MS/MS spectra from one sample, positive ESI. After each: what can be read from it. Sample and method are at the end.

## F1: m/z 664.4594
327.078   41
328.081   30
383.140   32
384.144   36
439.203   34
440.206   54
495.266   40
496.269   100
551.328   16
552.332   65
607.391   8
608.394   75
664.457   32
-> Best ion formula, uncertain: C42H64O4P+. What was isolated is the M+1 isotope of that ion. RT 0.5 min.

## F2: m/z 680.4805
327.078   36 [C18H16O4P+]
383.141   49 [C22H24O4P+]
439.204   58 [C26H32O4P+]
495.266   100 [C30H40O4P+]
551.329   39 [C34H48O4P+]
607.392   52 [C38H56O4P+]
663.455   55 [C42H64O4P+]
-> Likely Tris(2,4-di-tert-butylphenyl)phosphate, CC(C)(C)c1ccc(OP(=O)(Oc2ccc(C(C)(C)C)cc2C(C)(C)C)Oc2ccc(C(C)(C)C)cc2C(C)(C)C)c(C(C)(C)C)c1 (C42H63O4P, [M+NH4]+). Likely class: Organic phosphoric acids and derivatives. (p = 0.84). RT 0.5 min.
Chance of each structure for C42H63O4P [M+NH4]+: 0.84 Tris(2,4-di-tert-butylphenyl)phosphate, CC(C)(C)c1ccc(OP(=O)(Oc2ccc(C(C)(C)C)cc2C(C)(C)C)Oc2ccc(C(C)(C)C)cc2C(C)(C)C)c(C(C)(C)C)c1; 0.16 something else

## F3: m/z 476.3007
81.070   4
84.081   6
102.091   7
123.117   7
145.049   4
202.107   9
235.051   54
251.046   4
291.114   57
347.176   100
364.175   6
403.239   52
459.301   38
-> Tentatively bis(2,4-ditert-butylphenyl) hydrogen phosphate, CC(C)(C)c1ccc(OP(=O)(O)Oc2ccc(C(C)(C)C)cc2C(C)(C)C)c(C(C)(C)C)c1 (C28H43O4P, [M+H]+). Likely class: Organic phosphoric acids and derivatives. What was isolated is the M+1 isotope of that ion. (p = 0.54). RT 0.5 min.

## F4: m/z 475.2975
251.046   91 [C12H12O4P+]
307.109   52 [C16H20O4P+]
363.171   100 [C20H28O4P+]
419.233   26 [C24H36O4P+]
-> Tentatively bis(2,4-ditert-butylphenyl) hydrogen phosphate, CC(C)(C)c1ccc(OP(=O)(O)Oc2ccc(C(C)(C)C)cc2C(C)(C)C)c(C(C)(C)C)c1 (C28H43O4P, [M+H]+). Likely class: Organic phosphoric acids and derivatives. (p = 0.59). RT 0.5 min.
Chance of each structure for C28H43O4P [M+H]+: 0.59 bis(2,4-ditert-butylphenyl) hydrogen phosphate, CC(C)(C)c1ccc(OP(=O)(O)Oc2ccc(C(C)(C)C)cc2C(C)(C)C)c(C(C)(C)C)c1; 0.41 something else

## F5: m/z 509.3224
81.070   25 [C6H9+]
84.081   22 [C5H10N+]
95.086   21 [C7H11+]
97.101   21 [C7H13+]
123.117   28 [C9H15+]
172.133   21 [C9H18NO2+]
237.079   34 [C15H11NO2+•]
253.263   23 [C16H33N2+]
254.247   72 [C16H32NO+]
281.294   26
282.279   100 [C18H36NO+]
427.294   26 [C23H41NO6+•]
436.232   54 [C23H34NO7+]
492.295   56 [C27H42NO7+]
-> Best ion formula, uncertain: C27H45N2O7+. (p = 0.84). RT 0.5 min.

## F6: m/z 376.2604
69.034   3 [C4H5O+]
91.054   12 [C7H7+]
105.033   2 [C7H5O+]
107.049   2 [C7H7O+]
126.055   2 [C6H8NO2+]
147.065   4
149.059   2 [C9H9O2+]
209.128   9 [C11H17N2O2+]
218.128   3 [C12H16N3O+]
275.175   6 [C16H23N2O2+]
292.201   6 [C16H26N3O2+]
293.185   7
302.185   15
376.258   100 [C21H34N3O3+ (precursor)]
-> Best ion formula, uncertain: C21H34N3O3+. (p = 0.83). RT 0.7 min.

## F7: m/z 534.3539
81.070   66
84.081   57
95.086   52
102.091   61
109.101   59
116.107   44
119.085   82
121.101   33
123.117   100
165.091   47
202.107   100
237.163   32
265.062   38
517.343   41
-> By mass alone: 123.117 C9H15+, 121.101 C9H13+, 119.085 C9H11+, 116.107 C6H14NO+, 109.101 C8H13+, 102.091 C5H12NO+, 95.086 C7H11+, 84.081 C5H10N+, 81.070 C6H9+. Possible markers: 84.081 (lysine or pipecolate immonium). Ranked ion formulas (unconfirmed): C29H48N3O6+ 0.31; C25H54NNaO7P+ 0.23; C27H53NO7P+ 0.14. RT 0.5 min.

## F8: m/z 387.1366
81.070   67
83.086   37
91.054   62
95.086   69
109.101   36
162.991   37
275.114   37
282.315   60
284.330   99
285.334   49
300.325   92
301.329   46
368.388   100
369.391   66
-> By mass alone: 109.101 C8H13+, 95.086 C7H11+, 91.054 C7H7+, 83.086 C6H11+, 81.070 C6H9+. Possible markers: 91.054 (benzyl or tropylium). RT 0.5 min.

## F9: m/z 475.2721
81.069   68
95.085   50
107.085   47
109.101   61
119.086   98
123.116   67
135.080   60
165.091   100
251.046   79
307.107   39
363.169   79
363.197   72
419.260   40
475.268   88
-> By mass alone: 119.086 C9H11+, 95.085 C7H11+, 81.069 C6H9+. RT 0.7 min.

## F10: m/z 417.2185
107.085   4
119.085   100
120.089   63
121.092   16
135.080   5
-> By mass alone: 135.080 C9H11O+, 119.085 C9H11+. RT 0.6 min.

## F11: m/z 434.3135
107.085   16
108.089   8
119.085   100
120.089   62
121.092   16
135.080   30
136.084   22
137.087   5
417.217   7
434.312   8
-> By mass alone: 135.080 C9H11O+, 119.085 C9H11+, 107.085 C8H11+. RT 0.7 min.

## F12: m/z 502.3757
71.086   19 [C5H11+]
85.101   24 [C6H13+]
89.060   100
121.065   62 [C8H9O+]
133.086   64
133.101   90 [C10H13+]
147.080   22 [C10H11O+]
149.096   31 [C10H13O+]
165.091   49 [C10H13O2+]
177.112   24
247.205   27 [C17H27O+]
291.231   43
359.206   90 [C18H31O7+]
485.346   90 [C27H49O7+]
-> Tentatively CCCCCCCCCc1ccc(OCCOCCOCCOCCOCCOCCO)cc1 or a related isomer (C27H48O7, [M+NH4]+). (p = 0.52). RT 0.6 min.
Chance of each structure for C27H48O7 [M+NH4]+: 0.32 CCCCCCCCCc1ccc(OCCOCCOCCOCCOCCOCCO)cc1; 0.08 CCCCCCC(C)(C)c1ccc(OCCOCCOCCOCCOCCOCCO)cc1; 0.06 CCCCCCCCCc1ccccc1OCCOCCOCCOCCOCCOCCO; 0.03 CCC(C)(C)CC(C)(C)c1ccc(OCCOCCOCCOCCOCCOCCO)cc1 (in silico); 0.51 something else

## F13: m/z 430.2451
81.070   5 [C6H9+]
99.044   6 [C5H7O2+]
102.091   5 [C5H12NO+]
115.039   8 [C5H7O3+]
123.117   13 [C9H15+]
136.088   8
137.096   6 [C9H13O+]
159.065   17 [C7H11O4+]
164.083   37 [C10H12O2+•]
165.091   100 [C10H13O2+]
166.094   7
205.122   13 [C13H17O2+]
216.123   50 [C10H18NO4+]
430.243   28 [C21H36NO8+ (precursor)]
-> Tentatively COC(=O)CCC(=O)OCCN1C(C)(C)CC(OC(=O)CCC(=O)OC)CC1(C)C (C21H35NO8, [M+H]+). This scan alone may not settle the call. (p = 0.60). RT 0.6 min.
Chance of each structure for C21H35NO8 [M+H]+: 0.60 COC(=O)CCC(=O)OCCN1C(C)(C)CC(OC(=O)CCC(=O)OC)CC1(C)C; 0.40 something else

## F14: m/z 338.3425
69.070   12 [C5H9+]
81.070   15 [C6H9+]
83.086   29 [C6H11+]
95.086   16 [C7H11+]
97.101   21 [C7H13+]
100.076   9 [C5H10NO+]
109.101   13 [C8H13+]
121.101   10 [C9H13+]
135.117   10 [C10H15+]
184.169   10 [C11H22NO+]
256.263   37 [C16H34NO+]
303.304   13 [C22H39+]
321.314   14 [C22H41O+]
338.341   100 [C22H44NO+ (precursor)]
-> Ion C22H44NO+, likely [M+H]+ of C22H43NO; structure open. (p = 0.75). RT 0.7 min.

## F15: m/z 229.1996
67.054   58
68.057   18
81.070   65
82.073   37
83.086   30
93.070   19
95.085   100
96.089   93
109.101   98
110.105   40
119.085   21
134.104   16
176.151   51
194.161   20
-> Composition C13H26NO2+; not identified further. What was isolated is the M+1 isotope of that ion. (p = 0.98). RT 0.6 min.

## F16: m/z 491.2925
121.065   10 [C8H9O+]
149.096   40 [C10H13O+]
205.158   6 [C14H21O+]
251.046   15 [C12H12O4P+]
267.041   54 [C12H12O5P+]
271.109   6
307.109   11 [C16H20O4P+]
323.104   48 [C16H20O5P+]
363.171   18 [C20H28O4P+]
379.166   73 [C20H28O5P+]
419.233   12
435.228   100 [C24H36O5P+]
475.297   7
491.291   41 [C28H44O5P+ (precursor)]
-> Ion C28H44O5P+, likely [M+H]+ of C28H43O5P; structure open. (p = 0.75). RT 0.5 min.

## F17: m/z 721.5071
59.060   10 [C2H7N2+]
81.070   18 [C6H9+]
84.081   27 [C5H10N+]
95.085   12 [C7H11+]
102.091   19 [C5H12NO+]
109.101   16 [C8H13+]
121.101   8 [C9H13+]
123.117   30 [C9H15+]
145.049   10
159.065   9
202.107   31
216.122   12
495.266   13 [C30H40O4P+]
721.505   100 [C44H70N2O4P+ (precursor)]
-> Composition C44H70N2O4P+; not identified further. Another ion of the same compound would help confirm this. (p = 0.90). RT 0.5 min.

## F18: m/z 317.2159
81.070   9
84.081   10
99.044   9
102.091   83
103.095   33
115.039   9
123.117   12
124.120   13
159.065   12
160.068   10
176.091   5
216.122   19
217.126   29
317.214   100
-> Ion C16H30NO5+, likely [M+H]+ of C16H29NO5; structure open. What was isolated is the M+1 isotope of that ion. (p = 0.79). RT 0.7 min.

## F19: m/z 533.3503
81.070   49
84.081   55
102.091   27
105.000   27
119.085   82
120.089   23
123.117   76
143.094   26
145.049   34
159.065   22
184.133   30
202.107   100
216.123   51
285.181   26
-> Composition C30H50N2O4P+; not identified further. Another ion of the same compound would help confirm this. RT 0.5 min.

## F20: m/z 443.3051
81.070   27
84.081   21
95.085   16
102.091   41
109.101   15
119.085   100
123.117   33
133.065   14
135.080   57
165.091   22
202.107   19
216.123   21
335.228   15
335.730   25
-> By mass alone: 135.080 C9H11O+, 123.117 C9H15+, 119.085 C9H11+, 109.101 C8H13+, 102.091 C5H12NO+, 95.085 C7H11+, 84.081 C5H10N+, 81.070 C6H9+. Possible markers: 84.081 (lysine or pipecolate immonium). RT 0.5 min.

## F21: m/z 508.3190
121.064   7 [C8H9O+]
149.096   27 [C10H13O+]
205.158   4 [C14H21O+]
267.041   31
284.330   6
323.103   37 [C16H20O5P+]
379.166   60 [C20H28O5P+]
435.228   71 [C24H36O5P+]
491.291   100 [C28H44O5P+]
-> Ion C28H47NO5P+, likely [M+NH4]+ of C28H43O5P; structure open. (p = 0.79). RT 0.5 min.

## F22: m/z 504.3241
89.060   11
102.091   4
133.086   6
202.107   5
263.046   36 [C13H12O4P+]
319.109   45 [C17H20O4P+]
375.171   100 [C21H28O4P+]
407.336   24
431.234   53 [C25H36O4P+]
487.296   66 [C29H44O4P+]
-> Tentatively CC(C)(C)c1cc2c(c(C(C)(C)C)c1)OP(=O)(O)Oc1c(cc(C(C)(C)C)cc1C(C)(C)C)C2 (C29H43O4P, [M+NH4]+). This scan alone may not settle the call. (p = 0.57). RT 0.5 min.
Chance of each structure for C29H43O4P [M+NH4]+: 0.57 CC(C)(C)c1cc2c(c(C(C)(C)C)c1)OP(=O)(O)Oc1c(cc(C(C)(C)C)cc1C(C)(C)C)C2; 0.43 something else

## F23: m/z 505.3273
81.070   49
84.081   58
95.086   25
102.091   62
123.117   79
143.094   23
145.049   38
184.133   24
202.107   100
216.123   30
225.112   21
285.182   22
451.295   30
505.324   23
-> Neutral losses: 3 H2O to 451.295. Ranked ion formulas (unconfirmed): C28H45N2O6+ 0.60. Assuming C28H45N2O6+: assigned ions: 451.295 C28H39N2O3+, 285.182 C14H25N2O4+, 225.112 C12H17O4+, 216.123 C10H18NO4+, 202.107 C9H16NO4+, 184.133 C10H18NO2+, 145.049 C6H9O4+, 123.117 C9H15+, 102.091 C5H12NO+, 95.086 C7H11+, 84.081 C5H10N+, 81.070 C6H9+. RT 0.5 min.

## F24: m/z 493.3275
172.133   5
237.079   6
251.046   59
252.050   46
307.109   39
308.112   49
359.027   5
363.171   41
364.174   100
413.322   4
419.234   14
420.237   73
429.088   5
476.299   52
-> Composition C28H47NO4P+; not identified further. What was isolated is the M+1 isotope of that ion. RT 0.5 min.

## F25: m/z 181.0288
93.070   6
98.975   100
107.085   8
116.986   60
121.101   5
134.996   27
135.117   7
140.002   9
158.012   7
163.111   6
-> Likely inorganic or metal-containing ion. (p = 0.80). RT 0.6 min.

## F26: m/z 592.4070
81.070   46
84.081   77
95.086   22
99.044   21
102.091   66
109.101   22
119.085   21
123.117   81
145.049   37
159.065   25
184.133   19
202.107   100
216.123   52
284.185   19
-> By mass alone: 123.117 C9H15+, 119.085 C9H11+, 109.101 C8H13+, 102.091 C5H12NO+, 99.044 C5H7O2+, 95.086 C7H11+, 84.081 C5H10N+, 81.070 C6H9+. Possible markers: 84.081 (lysine or pipecolate immonium). Ranked ion formulas (unconfirmed): C30H58NO10+ 0.16. RT 0.5 min.

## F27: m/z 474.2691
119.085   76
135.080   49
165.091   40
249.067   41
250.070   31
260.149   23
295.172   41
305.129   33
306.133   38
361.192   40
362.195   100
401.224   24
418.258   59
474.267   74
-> By mass alone: 135.080 C9H11O+, 119.085 C9H11+. RT 0.7 min.

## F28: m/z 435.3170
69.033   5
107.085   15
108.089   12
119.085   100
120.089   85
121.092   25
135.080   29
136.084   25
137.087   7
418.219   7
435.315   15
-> By mass alone: 135.080 C9H11O+, 119.085 C9H11+, 107.085 C8H11+. RT 0.6 min.

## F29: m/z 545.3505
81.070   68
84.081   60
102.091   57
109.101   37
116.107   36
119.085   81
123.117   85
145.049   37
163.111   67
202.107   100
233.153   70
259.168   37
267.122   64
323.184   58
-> By mass alone: 163.111 C11H15O+, 123.117 C9H15+, 119.085 C9H11+, 116.107 C6H14NO+, 109.101 C8H13+, 102.091 C5H12NO+, 84.081 C5H10N+, 81.070 C6H9+. Possible markers: 84.081 (lysine or pipecolate immonium). RT 0.5 min.

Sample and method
Acquired on: Thermo Fusion
This injection: material: metabolite standards; run type: standard; method: positive ion mode
Dataset: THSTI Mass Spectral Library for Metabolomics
